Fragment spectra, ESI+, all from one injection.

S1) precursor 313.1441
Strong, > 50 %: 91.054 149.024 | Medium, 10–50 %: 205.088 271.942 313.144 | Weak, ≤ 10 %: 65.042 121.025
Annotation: [M+H]+ of C19H20O4; probably Benzyl butyl phthalate, CCCCOC(=O)c1ccccc1C(=O)OCc1ccccc1 or a near isomer. Class: Benzene and substituted derivatives. This scan alone may not settle the call. (p = 0.80). RT = 2.9 min.
Ranked candidates for C19H20O4 [M+H]+: Benzyl butyl phthalate, CCCCOC(=O)c1ccccc1C(=O)OCc1ccccc1 80%; not listed 20%
Assigned peaks: 91.054 C7H7+; 149.024 C8H5O3+; 313.144 precursor

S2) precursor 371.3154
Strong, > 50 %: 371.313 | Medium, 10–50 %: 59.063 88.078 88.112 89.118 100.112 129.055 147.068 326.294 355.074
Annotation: The ion is C22H43O4+. This scan alone may not settle the call. RT = 2.9 min

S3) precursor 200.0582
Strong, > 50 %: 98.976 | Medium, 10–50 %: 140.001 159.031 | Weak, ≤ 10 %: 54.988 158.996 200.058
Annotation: Likely calcium adduct ion: CaC7H14NO3+. (p = 0.58). RT = 3.0 min

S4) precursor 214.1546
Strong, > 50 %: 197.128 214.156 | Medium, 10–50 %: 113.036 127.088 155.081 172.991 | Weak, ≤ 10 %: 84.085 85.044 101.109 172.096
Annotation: Ion formula probably C10H20N3O2+. This scan alone may not settle the call. (p = 0.81). RT = 3.0 min.
Assigned peaks: 127.088 C6H11N2O+; 155.081 C7H11N2O2+; 197.128 C10H17N2O2+; 214.156 precursor

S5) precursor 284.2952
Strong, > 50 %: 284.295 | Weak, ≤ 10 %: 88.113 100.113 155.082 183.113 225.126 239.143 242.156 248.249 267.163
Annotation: The ion is C18H38NO+. RT = 3.0 min

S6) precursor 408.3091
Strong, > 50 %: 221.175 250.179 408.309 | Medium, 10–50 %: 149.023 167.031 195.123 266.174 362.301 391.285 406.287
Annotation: The ion is C24H42NO4+. Class: Benzene and substituted derivatives. This scan alone may not settle the call. (p = 0.93). RT = 3.0 min.
Assigned peaks: 149.023 C8H5O3+; 221.175 C11H25O4+; 250.179 C15H24NO2+; 266.174 C15H24NO3+; 391.285 C24H39O4+; 408.309 precursor

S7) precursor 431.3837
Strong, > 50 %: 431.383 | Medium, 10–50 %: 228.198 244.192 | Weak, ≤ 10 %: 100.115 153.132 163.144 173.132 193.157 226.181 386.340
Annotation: Fragments with one fitting formula: 173.132 C13H17+, 163.144 C7H19N2O2+. No formula scored well. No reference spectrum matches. RT = 3.0 min

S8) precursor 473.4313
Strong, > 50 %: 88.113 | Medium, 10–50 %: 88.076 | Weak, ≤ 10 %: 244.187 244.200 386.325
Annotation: Fragments with one fitting formula: 88.113 C5H14N+, 88.076 C4H10NO+. Candidate ion formulas, none certain: C27H57N2O4+ (54% of fragment height). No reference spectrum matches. RT = 3.0 min

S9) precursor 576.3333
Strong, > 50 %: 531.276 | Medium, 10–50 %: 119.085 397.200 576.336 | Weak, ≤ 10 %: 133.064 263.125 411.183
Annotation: Mass differences fit C2H7N to 531.276. Fragments with one fitting formula: 119.085 C9H11+. No formula scored well. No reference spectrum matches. RT = 3.0 min

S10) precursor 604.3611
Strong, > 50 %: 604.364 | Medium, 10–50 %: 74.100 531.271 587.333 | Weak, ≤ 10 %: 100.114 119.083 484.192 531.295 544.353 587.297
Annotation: Mass differences fit NH3 to 587.333. No formula scored well. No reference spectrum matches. RT = 3.0 min

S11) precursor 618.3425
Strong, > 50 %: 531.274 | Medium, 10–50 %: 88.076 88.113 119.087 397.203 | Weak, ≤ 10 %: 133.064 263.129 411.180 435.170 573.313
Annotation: Fragments with one fitting formula: 119.087 C9H11+, 88.076 C4H10NO+. No formula scored well. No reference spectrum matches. RT = 3.0 min

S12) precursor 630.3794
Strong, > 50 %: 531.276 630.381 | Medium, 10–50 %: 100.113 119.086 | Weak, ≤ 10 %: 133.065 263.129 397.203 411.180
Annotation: Fragments with one fitting formula: 119.086 C9H11+, 100.113 C6H14N+. Candidate ion formulas, none certain: C39H52NO6+ (100% of fragment height). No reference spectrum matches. RT = 3.0 min

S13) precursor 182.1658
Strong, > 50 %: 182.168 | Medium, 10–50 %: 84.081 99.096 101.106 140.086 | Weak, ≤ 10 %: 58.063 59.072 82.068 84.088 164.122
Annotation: Fragments with one fitting formula: 84.081 C5H10N+. Commonly read as 84.081 (lysine or pipecolate immonium), though other structures fit. No formula scored well. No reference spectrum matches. RT = 3.0 min

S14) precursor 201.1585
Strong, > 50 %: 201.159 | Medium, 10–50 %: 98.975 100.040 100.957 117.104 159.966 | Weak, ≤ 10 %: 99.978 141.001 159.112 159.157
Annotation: Ion formula probably C10H21N2O2+. The call may need more than this one scan. RT = 3.0 min

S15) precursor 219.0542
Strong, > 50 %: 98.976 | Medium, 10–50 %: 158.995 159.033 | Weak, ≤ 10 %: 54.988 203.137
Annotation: Likely metal adduct ion. (p = 0.60). RT = 3.0 min

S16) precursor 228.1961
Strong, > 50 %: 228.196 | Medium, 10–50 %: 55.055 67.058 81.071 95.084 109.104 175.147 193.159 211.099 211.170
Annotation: The ion is C13H26NO2+. This scan alone may not settle the call. RT = 3.0 min

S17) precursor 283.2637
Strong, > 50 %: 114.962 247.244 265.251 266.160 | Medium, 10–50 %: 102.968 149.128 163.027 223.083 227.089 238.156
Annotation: Mass differences fit 2 H2O to 247.244. No formula scored well. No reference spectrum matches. RT = 3.0 min

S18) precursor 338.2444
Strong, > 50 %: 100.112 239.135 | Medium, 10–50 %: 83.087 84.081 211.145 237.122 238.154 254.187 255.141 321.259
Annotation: Fragments with one fitting formula: 100.112 C6H14N+, 84.081 C5H10N+. Commonly read as 84.081 (lysine or pipecolate immonium), though other structures fit. No formula scored well. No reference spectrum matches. RT = 3.0 min

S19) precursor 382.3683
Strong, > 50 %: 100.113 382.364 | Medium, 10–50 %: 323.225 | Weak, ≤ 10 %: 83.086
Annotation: Candidate ion formulas, none certain: C24H48NO2+ (49% of fragment height). If right, neutral C24H47NO2, [M+H]+. Assuming C24H48NO2+: main product ions: 100.113 C6H14N+, 83.086 C6H11+. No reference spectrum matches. RT = 3.0 min

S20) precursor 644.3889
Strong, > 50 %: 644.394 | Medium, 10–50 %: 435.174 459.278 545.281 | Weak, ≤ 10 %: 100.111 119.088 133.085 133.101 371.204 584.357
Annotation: Fragments with one fitting formula: 133.101 C10H13+, 100.111 C6H14N+. No formula scored well. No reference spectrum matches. RT = 3.1 min

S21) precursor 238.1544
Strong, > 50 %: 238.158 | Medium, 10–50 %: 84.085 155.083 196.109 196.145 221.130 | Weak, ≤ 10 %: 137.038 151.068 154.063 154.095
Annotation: Candidate ion formulas, none certain: C12H20N3O2+ (46% of fragment height). If right, neutral C12H19N3O2, [M+H]+. Assuming C12H20N3O2+: main product ions: 221.130 C12H17N2O2+, 196.145 C10H18N3O+, 196.109 C9H14N3O2+, 155.083 C7H11N2O2+. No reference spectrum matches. RT = 3.1 min

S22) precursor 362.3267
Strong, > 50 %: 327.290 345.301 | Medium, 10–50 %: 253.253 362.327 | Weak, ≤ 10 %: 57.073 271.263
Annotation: Probably MG 17:0, C20H40O4, as [M+NH4]+. (p = 0.83). RT = 3.1 min.
Assigned peaks: 253.253 C17H33O+; 271.263 C17H35O2+; 327.290 C20H39O3+; 345.301 C20H41O4+; 362.327 precursor

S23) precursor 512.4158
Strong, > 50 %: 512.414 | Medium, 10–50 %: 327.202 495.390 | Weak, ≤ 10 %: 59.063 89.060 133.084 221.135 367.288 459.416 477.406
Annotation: C26H58NO8+; most likely C26H54O8 as [M+NH4]+. No structure assigned. This scan alone may not settle the call. (p = 0.71). RT = 3.1 min.
Ranked candidates for C26H54O8 [M+NH4]+: Dodecylheptaglycol, CCCCCCCCCCCCOCCOCCOCCOCCOCCOCCOCCO 25%; CCCCCCOCCOCCOCCOCCOCCOCCOCCOCCCCCC 3%; not listed 72%
Assigned peaks: 89.060 C4H9O2+; 327.202 C14H31O8+; 495.390 C26H55O8+; 512.414 precursor

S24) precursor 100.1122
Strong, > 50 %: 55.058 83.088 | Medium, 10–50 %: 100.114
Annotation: Ion formula probably C6H14N+. This scan alone may not settle the call. RT = 3.1 min

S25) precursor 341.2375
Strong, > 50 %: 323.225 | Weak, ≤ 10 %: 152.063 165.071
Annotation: Likely calcium adduct ion: CaC18H37O3+. (p = 0.53). RT = 3.2 min

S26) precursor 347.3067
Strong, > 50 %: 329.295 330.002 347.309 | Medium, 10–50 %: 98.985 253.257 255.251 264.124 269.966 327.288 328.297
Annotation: The ion is C20H41O4+. The selected precursor is its M+2 isotope peak. RT = 3.2 min

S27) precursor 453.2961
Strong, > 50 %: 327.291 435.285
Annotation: C22H46O7P+; most likely C22H45O7P as [M+H]+. No structure assigned. (p = 0.83). RT = 3.2 min.
Ranked candidates for C22H45O7P [M+H]+: CCCCCCCCCCCCCCCCC(=O)OCC(O)COP(=O)(OC)OC (in silico) 15%; not listed 85%
Assigned peaks: 327.291 C20H39O3+; 435.285 C22H44O6P+

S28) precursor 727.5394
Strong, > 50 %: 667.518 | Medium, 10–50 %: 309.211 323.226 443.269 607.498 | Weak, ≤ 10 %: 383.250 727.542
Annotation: Mass differences fit C2H4O2 to 667.518. Candidate ion formulas, none certain: C40H76N2O7P+ (100% of fragment height). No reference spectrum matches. RT = 3.2 min

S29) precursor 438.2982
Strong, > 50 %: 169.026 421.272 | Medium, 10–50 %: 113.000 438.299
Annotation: Mass differences fit NH3 to 421.272. Candidate ion formulas, none certain: C21H45NO6P+ (95% of fragment height); C26H41NNaO3+ (95% of fragment height). Assuming C21H45NO6P+: main product ions: 421.272 C21H42O6P+, 169.026 C4H10O5P+, 113.000 CH6O4P+. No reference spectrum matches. RT = 3.3 min

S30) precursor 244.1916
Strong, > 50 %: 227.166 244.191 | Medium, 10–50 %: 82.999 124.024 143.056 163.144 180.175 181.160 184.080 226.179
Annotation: The ion is C13H26NO3+. RT = 3.3 min

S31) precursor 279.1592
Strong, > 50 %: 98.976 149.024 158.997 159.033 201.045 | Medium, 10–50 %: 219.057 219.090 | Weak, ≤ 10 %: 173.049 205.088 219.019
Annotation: Likely calcium adduct ion: CaC10H27N2O4+. (p = 0.73). RT = 3.3 min

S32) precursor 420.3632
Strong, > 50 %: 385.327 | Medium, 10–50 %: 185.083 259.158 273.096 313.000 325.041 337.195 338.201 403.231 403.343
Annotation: Mass differences fit H2O + NH3 to 385.327. No formula scored well. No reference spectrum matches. RT = 3.3 min

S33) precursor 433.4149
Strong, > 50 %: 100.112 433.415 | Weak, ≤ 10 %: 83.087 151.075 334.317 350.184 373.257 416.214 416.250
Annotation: Fragments with one fitting formula: 100.112 C6H14N+. Candidate ion formulas, none certain: C28H53N2O+ (25% of fragment height). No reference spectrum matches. RT = 3.3 min

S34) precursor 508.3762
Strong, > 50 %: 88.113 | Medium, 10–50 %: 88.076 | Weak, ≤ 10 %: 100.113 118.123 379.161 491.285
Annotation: Ion formula probably C28H55KNO4+. This ion alone may not settle the call. (p = 0.78). RT = 3.3 min.
Assigned peaks: 88.076 C4H10NO+; 88.113 C5H14N+; 100.113 C6H14N+; 118.123 C6H16NO+

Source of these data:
Organism or sample type: Homo sapiens
Study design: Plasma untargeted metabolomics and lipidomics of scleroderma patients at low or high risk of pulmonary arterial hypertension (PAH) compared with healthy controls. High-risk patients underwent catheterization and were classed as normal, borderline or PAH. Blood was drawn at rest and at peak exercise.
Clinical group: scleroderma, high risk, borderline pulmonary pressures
Treatment: rest
Method: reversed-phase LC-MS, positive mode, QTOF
Material: plasma
Data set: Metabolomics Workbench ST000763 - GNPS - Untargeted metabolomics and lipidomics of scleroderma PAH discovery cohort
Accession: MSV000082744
